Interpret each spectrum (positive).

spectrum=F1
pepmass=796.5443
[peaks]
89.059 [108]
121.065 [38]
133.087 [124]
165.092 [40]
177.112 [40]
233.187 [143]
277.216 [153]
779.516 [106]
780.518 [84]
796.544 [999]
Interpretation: [M+NH4]+ of C40H74O14; a weak lead is Triton X-100.13, CC(C)(C)CC(C)(C)c1ccc(OCCOCCOCCOCCOCCOCCOCCOCCOCCOCCOCCOCCOCCO)cc1 or something close to it. Estimated probability 0.52. Observed at 7.6 min.
Ranked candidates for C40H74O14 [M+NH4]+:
Triton X-100.13, CC(C)(C)CC(C)(C)c1ccc(OCCOCCOCCOCCOCCOCCOCCOCCOCCOCCOCCOCCOCCO)cc1 0.32
CCCCCCCCc1ccc(OCCOCCOCCOCCOCCOCCOCCOCCOCCOCCOCCOCCOCCO)cc1 0.11
not listed 0.57
Peaks:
796.544 C40H78NO14+ (precursor)
779.516 C40H75O14+ (loss of NH3)
277.216 C18H29O2+
177.112 C8H17O4+
133.087 C6H13O3+
121.065 C8H9O+
89.059 C4H9O2+

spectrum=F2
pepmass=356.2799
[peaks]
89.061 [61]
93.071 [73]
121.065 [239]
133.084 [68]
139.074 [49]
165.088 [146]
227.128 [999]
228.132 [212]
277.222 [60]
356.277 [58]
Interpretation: [M+NH4]+ of C20H34O4; best candidate, uncertain: CC(C)(C)CC(C)(C)c1ccc(OCCOCCOCCO)cc1. This scan alone may not settle the call. Estimated probability 0.58. Observed at 7.5 min.
Ranked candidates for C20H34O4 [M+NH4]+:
CC(C)(C)CC(C)(C)c1ccc(OCCOCCOCCO)cc1 0.58
CCCCCC(C)(C)c1ccc(OCCOCCOCCO)cc1 0.03
not listed 0.39
Peaks:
356.277 C20H38NO4+ (precursor)
227.128 C12H19O4+ (loss of C8H19N)
139.074 C8H11O2+
121.065 C8H9O+

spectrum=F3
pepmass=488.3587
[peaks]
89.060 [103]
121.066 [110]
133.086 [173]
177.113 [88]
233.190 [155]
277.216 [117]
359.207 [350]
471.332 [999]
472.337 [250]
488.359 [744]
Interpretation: Likely CC(C)(C)CC(C)(C)c1ccc(OCCOCCOCCOCCOCCOCCO)cc1 (C26H46O7, [M+NH4]+). Estimated probability 0.76. Observed at 7.6 min.
Ranked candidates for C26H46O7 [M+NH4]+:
CC(C)(C)CC(C)(C)c1ccc(OCCOCCOCCOCCOCCOCCO)cc1 0.76
not listed 0.24
Peaks:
488.359 C26H50NO7+ (precursor)
471.332 C26H47O7+ (loss of NH3)
359.207 C18H31O7+ (piece *c1ccc(OCCOCCOCCOCCOCCOCCO)cc1)
233.190 C16H25O+ (piece *CCOc1ccc(C(C)(C)CC(C)(C)C)cc1)

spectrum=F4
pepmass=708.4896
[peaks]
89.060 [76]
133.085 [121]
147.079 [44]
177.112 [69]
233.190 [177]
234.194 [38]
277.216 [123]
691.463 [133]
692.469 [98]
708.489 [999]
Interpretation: [M+NH4]+ of C36H66O12; best candidate, uncertain: Octoxynol-11, CC(C)(C)CC(C)(C)c1ccc(OCCOCCOCCOCCOCCOCCOCCOCCOCCOCCOCCO)cc1. Estimated probability 0.51. Observed at 7.6 min.
Ranked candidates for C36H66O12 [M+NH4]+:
Octoxynol-11, CC(C)(C)CC(C)(C)c1ccc(OCCOCCOCCOCCOCCOCCOCCOCCOCCOCCOCCO)cc1 0.51
CCCCCCCCc1ccc(OCCOCCOCCOCCOCCOCCOCCOCCOCCOCCOCCO)cc1 0.11
not listed 0.38
Peaks:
708.489 C36H70NO12+ (precursor)
691.463 C36H67O12+ (loss of NH3)
277.216 C18H29O2+
233.190 C16H25O+
177.112 C8H17O4+
147.079 C10H11O+
133.085 C6H13O3+
89.060 C4H9O2+

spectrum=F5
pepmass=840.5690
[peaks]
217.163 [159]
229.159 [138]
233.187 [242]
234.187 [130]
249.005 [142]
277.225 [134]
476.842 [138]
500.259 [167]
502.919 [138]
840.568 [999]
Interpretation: The ion is C42H82NO15+. This scan alone may not settle the call. Observed at 7.5 min.

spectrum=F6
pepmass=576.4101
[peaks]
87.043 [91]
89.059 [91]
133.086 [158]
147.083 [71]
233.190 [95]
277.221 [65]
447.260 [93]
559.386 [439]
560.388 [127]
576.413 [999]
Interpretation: Likely Anapoe-X-114, CC(C)(C)CC(C)(C)c1ccc(OCCOCCOCCOCCOCCOCCOCCOCCO)cc1 (C30H54O9, [M+NH4]+). Class: Benzene and substituted derivatives. This scan alone may not settle the call. Estimated probability 0.70. Observed at 7.4 min.
Ranked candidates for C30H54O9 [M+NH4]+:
Anapoe-X-114, CC(C)(C)CC(C)(C)c1ccc(OCCOCCOCCOCCOCCOCCOCCOCCO)cc1 0.70
CCCCCCCCc1ccc(OCCOCCOCCOCCOCCOCCOCCOCCO)cc1 0.03
not listed 0.27
Peaks:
576.413 C30H58NO9+ (precursor)
559.386 C30H55O9+ (loss of NH3)
447.260 C22H39O9+ (piece *c1ccc(OCCOCCOCCOCCOCCOCCOCCOCCO)cc1)
233.190 C16H25O+ (piece *CCOc1ccc(C(C)(C)CC(C)(C)C)cc1)
133.086 C6H13O3+ (piece *CCOCCOCCO)
89.059 C4H9O2+ (piece *CCOCCO)
87.043 C4H7O2+

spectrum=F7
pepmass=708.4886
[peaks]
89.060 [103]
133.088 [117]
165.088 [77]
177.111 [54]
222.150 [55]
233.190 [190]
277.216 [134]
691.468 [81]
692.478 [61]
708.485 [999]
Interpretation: Ion formula probably C36H70NO12+. Estimated probability 0.60. Observed at 7.5 min.
Ranked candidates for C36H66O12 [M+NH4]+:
Octoxynol-11, CC(C)(C)CC(C)(C)c1ccc(OCCOCCOCCOCCOCCOCCOCCOCCOCCOCCOCCO)cc1 0.18
CCCCCCCCc1ccc(OCCOCCOCCOCCOCCOCCOCCOCCOCCOCCOCCO)cc1 0.04
not listed 0.78
Peaks:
708.485 C36H70NO12+ (precursor)
277.216 C18H29O2+
233.190 C16H25O+
177.111 C8H17O4+
89.060 C4H9O2+

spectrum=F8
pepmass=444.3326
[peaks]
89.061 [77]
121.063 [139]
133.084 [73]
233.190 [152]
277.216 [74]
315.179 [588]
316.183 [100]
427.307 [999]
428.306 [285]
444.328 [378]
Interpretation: Likely CC(C)(C)CC(C)(C)c1ccc(OCCOCCOCCOCCOCCO)cc1 (C24H42O6, [M+NH4]+). Estimated probability 0.74. Observed at 7.6 min.
Ranked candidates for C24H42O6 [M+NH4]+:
CC(C)(C)CC(C)(C)c1ccc(OCCOCCOCCOCCOCCO)cc1 0.74
CCCCCC(C)(C)c1ccc(OCCOCCOCCOCCOCCO)cc1 0.05
not listed 0.21
Peaks:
444.328 C24H46NO6+ (precursor)
427.307 C24H43O6+ (loss of NH3)
315.179 C16H27O6+ (piece *c1ccc(OCCOCCOCCOCCOCCO)cc1)
233.190 C16H25O+ (piece *CCOc1ccc(C(C)(C)CC(C)(C)C)cc1)
121.063 C8H9O+

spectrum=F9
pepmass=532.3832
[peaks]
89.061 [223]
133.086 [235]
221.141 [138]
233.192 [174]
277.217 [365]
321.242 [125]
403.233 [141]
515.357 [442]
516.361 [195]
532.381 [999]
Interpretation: The ion is C28H54NO8+. This scan alone may not settle the call. Estimated probability 0.97. Observed at 7.5 min.
Peaks:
532.381 C28H54NO8+ (precursor)
515.357 C28H51O8+ (loss of NH3)
403.233 C20H35O8+ (loss of C8H19N)
277.217 C18H29O2+

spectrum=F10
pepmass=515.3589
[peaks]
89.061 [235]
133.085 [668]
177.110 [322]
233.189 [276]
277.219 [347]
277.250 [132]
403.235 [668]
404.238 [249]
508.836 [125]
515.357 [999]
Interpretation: Ion formula probably C28H51O8+. This scan alone may not settle the call. Estimated probability 0.89. Observed at 7.6 min.
Ranked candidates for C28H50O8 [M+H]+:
CC(C)(C)CC(C)(C)c1ccc(OCCOCCOCCOCCOCCOCCOCCO)cc1 0.24
CCCCCCCCc1ccc(OCCOCCOCCOCCOCCOCCOCCO)cc1 0.20
CCCCCCCCc1ccc(C(O)COCCOCCOCCOCCOCCOCCO)cc1 0.03
CCCCCC(C)(C)c1ccc(OCCOCCOCCOCCOCCOCCOCCO)cc1 0.03
not listed 0.50
Peaks:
515.357 C28H51O8+ (precursor)
403.235 C20H35O8+ (loss of C8H16)
277.250 C19H33O+
233.189 C16H25O+

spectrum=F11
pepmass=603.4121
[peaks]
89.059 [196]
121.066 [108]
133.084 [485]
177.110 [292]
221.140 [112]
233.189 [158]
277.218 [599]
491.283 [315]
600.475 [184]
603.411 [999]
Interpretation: C32H59O10+; most likely C32H58O10 as [M+H]+. No structure assigned. This scan alone may not settle the call. Estimated probability 0.89. Observed at 7.6 min.
Ranked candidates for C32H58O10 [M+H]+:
Igepal CA, CC(C)(C)CC(C)(C)c1ccc(OCCOCCOCCOCCOCCOCCOCCOCCOCCO)cc1 0.21
not listed 0.79
Peaks:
603.411 C32H59O10+ (precursor)
491.283 C24H43O10+ (loss of C8H16)
277.218 C18H29O2+
233.189 C16H25O+
221.140 C10H21O5+
177.110 C8H17O4+
133.084 C6H13O3+
89.059 C4H9O2+

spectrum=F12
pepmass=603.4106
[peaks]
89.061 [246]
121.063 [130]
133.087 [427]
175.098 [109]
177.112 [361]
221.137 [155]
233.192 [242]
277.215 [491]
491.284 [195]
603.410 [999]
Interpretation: C32H59O10+; most likely C32H58O10 as [M+H]+. No structure assigned. This scan alone may not settle the call. Estimated probability 0.89. Observed at 7.6 min.
Ranked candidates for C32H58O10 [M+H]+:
Igepal CA, CC(C)(C)CC(C)(C)c1ccc(OCCOCCOCCOCCOCCOCCOCCOCCOCCO)cc1 0.21
not listed 0.79
Peaks:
603.410 C32H59O10+ (precursor)
491.284 C24H43O10+ (loss of C8H16)
277.215 C18H29O2+
221.137 C10H21O5+
177.112 C8H17O4+
133.087 C6H13O3+
121.063 C8H9O+

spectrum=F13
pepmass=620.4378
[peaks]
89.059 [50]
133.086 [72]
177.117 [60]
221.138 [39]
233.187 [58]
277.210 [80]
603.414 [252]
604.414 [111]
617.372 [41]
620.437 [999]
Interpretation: Ion formula probably C32H62NO10+. Observed at 7.4 min.

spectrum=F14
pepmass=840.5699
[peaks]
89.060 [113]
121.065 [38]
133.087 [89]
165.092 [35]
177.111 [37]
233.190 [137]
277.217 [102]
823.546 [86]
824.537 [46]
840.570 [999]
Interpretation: Ion formula probably C42H82NO15+. Estimated probability 0.74. Observed at 7.5 min.
Peaks:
840.570 C42H82NO15+ (precursor)
824.537 C41H78NO15+ (loss of CH4)
823.546 C42H79O15+ (loss of NH3)
277.217 C18H29O2+
233.190 C16H25O+
177.111 C8H17O4+
165.092 C10H13O2+
133.087 C6H13O3+
121.065 C8H9O+
89.060 C4H9O2+

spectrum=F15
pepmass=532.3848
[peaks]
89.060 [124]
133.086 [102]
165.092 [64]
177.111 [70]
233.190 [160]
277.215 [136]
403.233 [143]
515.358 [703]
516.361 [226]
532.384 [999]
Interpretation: Likely CC(C)(C)CC(C)(C)c1ccc(OCCOCCOCCOCCOCCOCCOCCO)cc1 (C28H50O8, [M+NH4]+). Estimated probability 0.76. Observed at 7.6 min.
Ranked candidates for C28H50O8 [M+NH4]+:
CC(C)(C)CC(C)(C)c1ccc(OCCOCCOCCOCCOCCOCCOCCO)cc1 0.76
CCCCCC(C)(C)c1ccc(OCCOCCOCCOCCOCCOCCOCCO)cc1 0.04
not listed 0.20
Peaks:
532.384 C28H54NO8+ (precursor)
515.358 C28H51O8+ (loss of NH3)
403.233 C20H35O8+ (piece *c1ccc(OCCOCCOCCOCCOCCOCCOCCO)cc1)
277.215 C18H29O2+ (piece *CCOCCOc1ccc(C(C)(C)CC(C)(C)C)cc1)
233.190 C16H25O+ (piece *CCOc1ccc(C(C)(C)CC(C)(C)C)cc1)

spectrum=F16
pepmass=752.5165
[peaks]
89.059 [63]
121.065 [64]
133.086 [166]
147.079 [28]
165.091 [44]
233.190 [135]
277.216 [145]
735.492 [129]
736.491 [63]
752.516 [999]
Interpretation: [M+NH4]+ of C38H70O13; a weak lead is CC(C)(C)CC(C)(C)c1ccc(OCCOCCOCCOCCOCCOCCOCCOCCOCCOCCOCCOCCO)cc1 or something close to it. Estimated probability 0.52. Observed at 7.6 min.
Ranked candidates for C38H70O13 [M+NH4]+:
CC(C)(C)CC(C)(C)c1ccc(OCCOCCOCCOCCOCCOCCOCCOCCOCCOCCOCCOCCO)cc1 0.29
CCCCCCCCc1ccc(OCCOCCOCCOCCOCCOCCOCCOCCOCCOCCOCCOCCO)cc1 0.12
not listed 0.59
Peaks:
752.516 C38H74NO13+ (precursor)
735.492 C38H71O13+ (loss of NH3)
277.216 C18H29O2+
233.190 C16H25O+
165.091 C10H13O2+
147.079 C10H11O+
133.086 C6H13O3+
121.065 C8H9O+
89.059 C4H9O2+

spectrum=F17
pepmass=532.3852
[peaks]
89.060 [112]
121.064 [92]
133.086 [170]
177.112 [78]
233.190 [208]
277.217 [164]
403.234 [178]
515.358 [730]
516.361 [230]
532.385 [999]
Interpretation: Likely CC(C)(C)CC(C)(C)c1ccc(OCCOCCOCCOCCOCCOCCOCCO)cc1 (C28H50O8, [M+NH4]+). Estimated probability 0.76. Observed at 7.5 min.
Ranked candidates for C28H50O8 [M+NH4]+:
CC(C)(C)CC(C)(C)c1ccc(OCCOCCOCCOCCOCCOCCOCCO)cc1 0.76
CCCCCC(C)(C)c1ccc(OCCOCCOCCOCCOCCOCCOCCO)cc1 0.04
not listed 0.20
Peaks:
532.385 C28H54NO8+ (precursor)
515.358 C28H51O8+ (loss of NH3)
403.234 C20H35O8+ (piece *c1ccc(OCCOCCOCCOCCOCCOCCOCCO)cc1)
277.217 C18H29O2+ (piece *CCOCCOc1ccc(C(C)(C)CC(C)(C)C)cc1)
233.190 C16H25O+ (piece *CCOc1ccc(C(C)(C)CC(C)(C)C)cc1)
121.064 C8H9O+

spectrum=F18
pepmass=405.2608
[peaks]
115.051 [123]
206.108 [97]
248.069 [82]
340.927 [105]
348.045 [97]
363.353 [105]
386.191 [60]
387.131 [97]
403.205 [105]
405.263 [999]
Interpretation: Ion formula probably C22H38NaO5+. This ion alone may not settle the call. Observed at 7.4 min.

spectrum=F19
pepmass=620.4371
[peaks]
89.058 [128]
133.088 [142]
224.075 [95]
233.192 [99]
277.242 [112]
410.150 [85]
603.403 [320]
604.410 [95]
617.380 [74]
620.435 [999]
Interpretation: Ion formula probably C32H62NO10+. This scan alone may not settle the call. Observed at 7.4 min.

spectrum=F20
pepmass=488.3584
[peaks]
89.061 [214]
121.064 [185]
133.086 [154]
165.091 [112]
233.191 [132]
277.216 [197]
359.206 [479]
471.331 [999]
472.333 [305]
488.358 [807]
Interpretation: Likely CC(C)(C)CC(C)(C)c1ccc(OCCOCCOCCOCCOCCOCCO)cc1 (C26H46O7, [M+NH4]+). Estimated probability 0.76. Observed at 7.6 min.
Ranked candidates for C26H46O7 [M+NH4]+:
CC(C)(C)CC(C)(C)c1ccc(OCCOCCOCCOCCOCCOCCO)cc1 0.76
not listed 0.24
Peaks:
488.358 C26H50NO7+ (precursor)
471.331 C26H47O7+ (loss of NH3)
359.206 C18H31O7+ (piece *c1ccc(OCCOCCOCCOCCOCCOCCO)cc1)
233.191 C16H25O+ (piece *CCOc1ccc(C(C)(C)CC(C)(C)C)cc1)
165.091 C10H13O2+
121.064 C8H9O+

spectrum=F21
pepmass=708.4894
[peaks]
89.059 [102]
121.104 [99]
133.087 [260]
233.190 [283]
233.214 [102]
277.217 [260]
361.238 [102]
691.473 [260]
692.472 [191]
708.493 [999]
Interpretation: The ion is C36H70NO12+. This scan alone may not settle the call. Estimated probability 0.97. Observed at 7.4 min.
Peaks:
708.493 C36H70NO12+ (precursor)
277.217 C18H29O2+
233.190 C16H25O+
89.059 C4H9O2+

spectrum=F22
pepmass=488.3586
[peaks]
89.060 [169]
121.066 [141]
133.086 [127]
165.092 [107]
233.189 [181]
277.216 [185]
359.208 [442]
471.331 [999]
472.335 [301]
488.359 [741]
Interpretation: Likely CC(C)(C)CC(C)(C)c1ccc(OCCOCCOCCOCCOCCOCCO)cc1 (C26H46O7, [M+NH4]+). Estimated probability 0.76. Observed at 7.5 min.
Ranked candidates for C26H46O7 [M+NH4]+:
CC(C)(C)CC(C)(C)c1ccc(OCCOCCOCCOCCOCCOCCO)cc1 0.76
not listed 0.24
Peaks:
488.359 C26H50NO7+ (precursor)
471.331 C26H47O7+ (loss of NH3)
359.208 C18H31O7+ (piece *c1ccc(OCCOCCOCCOCCOCCOCCO)cc1)
233.189 C16H25O+ (piece *CCOc1ccc(C(C)(C)CC(C)(C)C)cc1)

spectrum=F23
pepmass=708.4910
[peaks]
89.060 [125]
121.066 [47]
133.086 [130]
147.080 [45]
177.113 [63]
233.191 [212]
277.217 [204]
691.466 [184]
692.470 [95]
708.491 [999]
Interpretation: [M+NH4]+ of C36H66O12; best candidate, uncertain: Octoxynol-11, CC(C)(C)CC(C)(C)c1ccc(OCCOCCOCCOCCOCCOCCOCCOCCOCCOCCOCCO)cc1. Estimated probability 0.51. Observed at 7.5 min.
Ranked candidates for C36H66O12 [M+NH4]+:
Octoxynol-11, CC(C)(C)CC(C)(C)c1ccc(OCCOCCOCCOCCOCCOCCOCCOCCOCCOCCOCCO)cc1 0.51
CCCCCCCCc1ccc(OCCOCCOCCOCCOCCOCCOCCOCCOCCOCCOCCO)cc1 0.11
not listed 0.38
Peaks:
708.491 C36H70NO12+ (precursor)
691.466 C36H67O12+ (loss of NH3)
277.217 C18H29O2+
233.191 C16H25O+
177.113 C8H17O4+
147.080 C10H11O+
133.086 C6H13O3+
121.066 C8H9O+
89.060 C4H9O2+

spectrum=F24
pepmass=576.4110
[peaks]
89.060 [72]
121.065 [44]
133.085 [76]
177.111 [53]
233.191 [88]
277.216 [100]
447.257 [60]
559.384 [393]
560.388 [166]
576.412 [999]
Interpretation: Likely Anapoe-X-114, CC(C)(C)CC(C)(C)c1ccc(OCCOCCOCCOCCOCCOCCOCCOCCO)cc1 (C30H54O9, [M+NH4]+). Estimated probability 0.75. Observed at 7.6 min.
Ranked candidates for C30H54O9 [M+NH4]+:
Anapoe-X-114, CC(C)(C)CC(C)(C)c1ccc(OCCOCCOCCOCCOCCOCCOCCOCCO)cc1 0.75
CCCCCCCCc1ccc(OCCOCCOCCOCCOCCOCCOCCOCCO)cc1 0.04
not listed 0.21
Peaks:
576.412 C30H58NO9+ (precursor)
559.384 C30H55O9+ (loss of NH3)
447.257 C22H39O9+ (piece *c1ccc(OCCOCCOCCOCCOCCOCCOCCOCCO)cc1)
277.216 C18H29O2+ (piece *CCOCCOc1ccc(C(C)(C)CC(C)(C)C)cc1)
233.191 C16H25O+ (piece *CCOc1ccc(C(C)(C)CC(C)(C)C)cc1)
177.111 C8H17O4+ (piece *CCOCCOCCOCCO)
133.085 C6H13O3+ (piece *CCOCCOCCO)
121.065 C8H9O+
89.060 C4H9O2+ (piece *CCOCCO)

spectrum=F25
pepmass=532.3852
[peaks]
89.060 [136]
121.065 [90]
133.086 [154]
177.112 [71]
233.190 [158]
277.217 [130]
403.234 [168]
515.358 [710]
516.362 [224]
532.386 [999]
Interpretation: Likely CC(C)(C)CC(C)(C)c1ccc(OCCOCCOCCOCCOCCOCCOCCO)cc1 (C28H50O8, [M+NH4]+). Estimated probability 0.76. Observed at 7.6 min.
Ranked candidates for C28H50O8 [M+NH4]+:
CC(C)(C)CC(C)(C)c1ccc(OCCOCCOCCOCCOCCOCCOCCO)cc1 0.76
CCCCCC(C)(C)c1ccc(OCCOCCOCCOCCOCCOCCOCCO)cc1 0.04
not listed 0.20
Peaks:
532.386 C28H54NO8+ (precursor)
515.358 C28H51O8+ (loss of NH3)
403.234 C20H35O8+ (piece *c1ccc(OCCOCCOCCOCCOCCOCCOCCO)cc1)
277.217 C18H29O2+ (piece *CCOCCOc1ccc(C(C)(C)CC(C)(C)C)cc1)
233.190 C16H25O+ (piece *CCOc1ccc(C(C)(C)CC(C)(C)C)cc1)
121.065 C8H9O+

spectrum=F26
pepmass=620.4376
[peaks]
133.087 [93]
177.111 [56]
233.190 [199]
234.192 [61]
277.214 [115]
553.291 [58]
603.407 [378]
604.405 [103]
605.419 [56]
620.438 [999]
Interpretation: Ion formula probably C32H62NO10+. Estimated probability 0.58. Observed at 7.4 min.
Peaks:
620.438 C32H62NO10+ (precursor)
604.405 C31H58NO10+ (loss of CH4)
603.407 C32H59O10+ (loss of NH3)
277.214 C18H29O2+
233.190 C16H25O+
177.111 C8H17O4+

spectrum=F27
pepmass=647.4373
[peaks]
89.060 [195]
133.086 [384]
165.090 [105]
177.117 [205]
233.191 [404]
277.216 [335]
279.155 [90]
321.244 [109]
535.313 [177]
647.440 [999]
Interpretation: Ion formula probably C34H63O11+. Estimated probability 0.70. Observed at 7.6 min.
Ranked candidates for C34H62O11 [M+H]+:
Oxtoxynol-10, CC(C)(C)CC(C)(C)c1ccc(OCCOCCOCCOCCOCCOCCOCCOCCOCCOCCO)cc1 0.14
CC(C)(C)c1ccc(OCCOCCOCCOCCOCCOCCOCCOCCOCCOCCO)c(C(C)(C)C)c1 0.10
CCCCCCCCc1ccc(C(O)COCCOCCOCCOCCOCCOCCOCCOCCOCCO)cc1 0.05
CCCCCCCCc1ccc(OCCOCCOCCOCCOCCOCCOCCOCCOCCOCCO)cc1 0.03
not listed 0.68
Peaks:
647.440 C34H63O11+ (precursor)
535.313 C26H47O11+ (loss of C8H16)
321.244 C20H33O3+
277.216 C18H29O2+
233.191 C16H25O+
165.090 C10H13O2+
133.086 C6H13O3+
89.060 C4H9O2+

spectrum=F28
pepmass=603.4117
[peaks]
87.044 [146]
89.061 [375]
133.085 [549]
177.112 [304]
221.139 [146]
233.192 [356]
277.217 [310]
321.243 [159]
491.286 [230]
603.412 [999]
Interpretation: C32H59O10+; most likely C32H58O10 as [M+H]+. No structure assigned. This scan alone may not settle the call. Estimated probability 0.89. Observed at 7.6 min.
Ranked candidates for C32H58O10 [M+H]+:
Igepal CA, CC(C)(C)CC(C)(C)c1ccc(OCCOCCOCCOCCOCCOCCOCCOCCOCCO)cc1 0.21
not listed 0.79
Peaks:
603.412 C32H59O10+ (precursor)
491.286 C24H43O10+ (loss of C8H16)
321.243 C20H33O3+
277.217 C18H29O2+
221.139 C10H21O5+
177.112 C8H17O4+
133.085 C6H13O3+
89.061 C4H9O2+
87.044 C4H7O2+

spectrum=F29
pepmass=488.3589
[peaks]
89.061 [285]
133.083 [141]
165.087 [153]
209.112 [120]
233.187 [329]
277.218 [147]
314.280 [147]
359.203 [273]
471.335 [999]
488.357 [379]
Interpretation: Likely CC(C)(C)CC(C)(C)c1ccc(OCCOCCOCCOCCOCCOCCO)cc1 (C26H46O7, [M+NH4]+). This scan alone may not settle the call. Estimated probability 0.73. Observed at 7.5 min.
Ranked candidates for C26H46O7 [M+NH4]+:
CC(C)(C)CC(C)(C)c1ccc(OCCOCCOCCOCCOCCOCCO)cc1 0.73
not listed 0.27
Peaks:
488.357 C26H50NO7+ (precursor)
471.335 C26H47O7+ (loss of NH3)
359.203 C18H31O7+ (piece *c1ccc(OCCOCCOCCOCCOCCOCCO)cc1)

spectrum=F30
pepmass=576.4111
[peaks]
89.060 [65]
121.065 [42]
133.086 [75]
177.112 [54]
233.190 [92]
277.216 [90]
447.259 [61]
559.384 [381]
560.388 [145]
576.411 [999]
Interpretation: Likely Anapoe-X-114, CC(C)(C)CC(C)(C)c1ccc(OCCOCCOCCOCCOCCOCCOCCOCCO)cc1 (C30H54O9, [M+NH4]+). Estimated probability 0.75. Observed at 7.6 min.
Ranked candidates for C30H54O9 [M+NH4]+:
Anapoe-X-114, CC(C)(C)CC(C)(C)c1ccc(OCCOCCOCCOCCOCCOCCOCCOCCO)cc1 0.75
CCCCCCCCc1ccc(OCCOCCOCCOCCOCCOCCOCCOCCO)cc1 0.04
not listed 0.21
Peaks:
576.411 C30H58NO9+ (precursor)
559.384 C30H55O9+ (loss of NH3)
447.259 C22H39O9+ (piece *c1ccc(OCCOCCOCCOCCOCCOCCOCCOCCO)cc1)
277.216 C18H29O2+ (piece *CCOCCOc1ccc(C(C)(C)CC(C)(C)C)cc1)
233.190 C16H25O+ (piece *CCOc1ccc(C(C)(C)CC(C)(C)C)cc1)
177.112 C8H17O4+ (piece *CCOCCOCCOCCO)
133.086 C6H13O3+ (piece *CCOCCOCCO)
121.065 C8H9O+
89.060 C4H9O2+ (piece *CCOCCO)

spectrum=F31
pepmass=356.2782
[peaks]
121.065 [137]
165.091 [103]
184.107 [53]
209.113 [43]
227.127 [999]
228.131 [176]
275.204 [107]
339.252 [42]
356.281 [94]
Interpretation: Ion formula probably C20H38NO4+. This scan alone may not settle the call. Estimated probability 0.85. Observed at 7.5 min.
Peaks:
356.281 C20H38NO4+ (precursor)
339.252 C20H35O4+ (loss of NH3)
227.127 C12H19O4+ (loss of C8H19N)
165.091 C10H13O2+ (loss of C10H25NO2)
121.065 C8H9O+

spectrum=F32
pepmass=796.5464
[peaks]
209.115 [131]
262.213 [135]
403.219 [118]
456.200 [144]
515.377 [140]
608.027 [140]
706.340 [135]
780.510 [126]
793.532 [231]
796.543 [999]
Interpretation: The ion is C40H78NO14+. This scan alone may not settle the call. Observed at 7.4 min.

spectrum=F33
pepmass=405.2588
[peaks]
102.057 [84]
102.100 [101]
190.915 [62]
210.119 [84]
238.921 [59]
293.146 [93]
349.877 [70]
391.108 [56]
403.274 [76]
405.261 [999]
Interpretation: Ion formula probably C22H38NaO5+. This ion alone may not settle the call. Observed at 7.4 min.

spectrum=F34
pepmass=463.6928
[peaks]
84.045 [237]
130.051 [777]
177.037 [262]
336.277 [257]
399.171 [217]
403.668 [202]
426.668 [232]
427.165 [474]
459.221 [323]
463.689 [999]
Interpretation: Losses from the precursor: C2H4O2 to 403.668. By mass alone: 84.045 C4H6NO+. Possible markers: 84.045 (glutamate or glutamine fragment). Observed at 7.4 min.

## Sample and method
Organism: Citrus sinensis
MS platform: maXis 4G
Sample metadata: material: leaf; extract: ethanol (100%)
Study: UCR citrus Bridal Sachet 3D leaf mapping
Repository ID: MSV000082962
